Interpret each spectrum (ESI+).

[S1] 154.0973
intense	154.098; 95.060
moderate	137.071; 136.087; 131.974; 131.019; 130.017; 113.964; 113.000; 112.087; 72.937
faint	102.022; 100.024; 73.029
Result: Tentatively N-Acetylhistamine, CC(=O)NCCc1c[nH]cn1 or a related isomer (C7H11N3O, [M+H]+). A better scan would help confirm this. It comes off at 0.3 min.
Peak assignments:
- 154.098: C7H12N3O+ precursor
- 137.071: C7H9N2O+ loss of NH3
- 136.087: C7H10N3+ loss of H2O
- 112.087: C5H10N3+ loss of C2H2O
- 95.060: C5H7N2+ loss of C2H5NO
Candidates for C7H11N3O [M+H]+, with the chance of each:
- N-Acetylhistamine, CC(=O)NCCc1c[nH]cn1, p=0.44
- not listed, p=0.56

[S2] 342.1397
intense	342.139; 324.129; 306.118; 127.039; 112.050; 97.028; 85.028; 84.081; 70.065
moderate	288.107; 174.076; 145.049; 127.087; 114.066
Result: Best ion formula, uncertain: C12H24NO10+. A better scan would help confirm this. It comes off at 0.3 min.
Peak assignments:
- 342.139: C12H24NO10+ precursor
- 324.129: C12H22NO9+ loss of H2O
- 306.118: C12H20NO8+ loss of 2 H2O
- 288.107: C12H18NO7+ loss of 3 H2O
- 174.076: C7H12NO4+ loss of C5H12O6
- 145.049: C6H9O4+ loss of C6H15NO6
- 127.039: C6H7O3+
- 97.028: C5H5O2+
- 85.028: C4H5O2+
- 84.081: C5H10N+
- 70.065: C4H8N+

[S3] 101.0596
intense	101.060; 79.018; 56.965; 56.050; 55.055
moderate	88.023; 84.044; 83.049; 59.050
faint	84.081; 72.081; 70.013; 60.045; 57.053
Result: Ion C5H9O2+, likely [M+H]+ of C5H8O2; structure open. It comes off at 0.3 min.

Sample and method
Species: Mus musculus
Mass spectrometer: Q Exactive
Preparation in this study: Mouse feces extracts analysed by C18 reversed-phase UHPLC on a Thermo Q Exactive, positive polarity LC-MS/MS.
This injection: medium: normal chow diet; material: feces; genotype: Fpr1 knockout
Data set: SEED - Fpr1
Keywords: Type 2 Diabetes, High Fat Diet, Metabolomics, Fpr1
